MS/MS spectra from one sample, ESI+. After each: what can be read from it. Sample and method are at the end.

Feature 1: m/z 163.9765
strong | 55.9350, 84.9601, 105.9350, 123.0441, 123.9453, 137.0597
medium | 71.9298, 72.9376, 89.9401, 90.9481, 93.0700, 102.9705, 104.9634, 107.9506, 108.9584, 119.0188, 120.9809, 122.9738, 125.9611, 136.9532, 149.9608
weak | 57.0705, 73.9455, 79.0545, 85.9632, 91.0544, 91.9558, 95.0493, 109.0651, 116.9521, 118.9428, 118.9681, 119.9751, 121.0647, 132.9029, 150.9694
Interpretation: Likely inorganic or metal-containing ion. Estimated probability 0.80. Retention time: 18.7 min.

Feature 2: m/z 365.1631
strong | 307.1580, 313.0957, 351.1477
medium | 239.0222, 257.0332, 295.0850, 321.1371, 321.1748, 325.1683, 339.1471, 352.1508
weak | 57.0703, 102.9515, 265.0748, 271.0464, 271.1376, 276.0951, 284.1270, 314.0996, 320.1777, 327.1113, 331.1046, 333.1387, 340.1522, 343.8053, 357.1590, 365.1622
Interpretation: Likely metal adduct ion. Estimated probability 0.50. Retention time: 18.7 min.

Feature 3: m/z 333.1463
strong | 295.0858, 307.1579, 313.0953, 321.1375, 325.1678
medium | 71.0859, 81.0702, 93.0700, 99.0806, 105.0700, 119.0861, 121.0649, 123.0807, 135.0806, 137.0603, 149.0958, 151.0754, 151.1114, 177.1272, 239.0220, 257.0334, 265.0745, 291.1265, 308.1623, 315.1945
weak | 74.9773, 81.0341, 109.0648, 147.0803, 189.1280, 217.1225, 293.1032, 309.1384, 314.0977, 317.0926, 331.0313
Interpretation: Ion formula C17H26KO4+; adduct and structure open. Another ion of the same compound would help confirm this. Much of the strong signal is not assigned to this ion. Retention time: 18.7 min.

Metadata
Organism: Pavona decussata
Mass spectrometer: ThermoTM Q-ExactiveTM mass spectrometer
Preparation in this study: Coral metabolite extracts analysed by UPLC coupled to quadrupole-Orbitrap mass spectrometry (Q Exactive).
This injection: material: coral
Study: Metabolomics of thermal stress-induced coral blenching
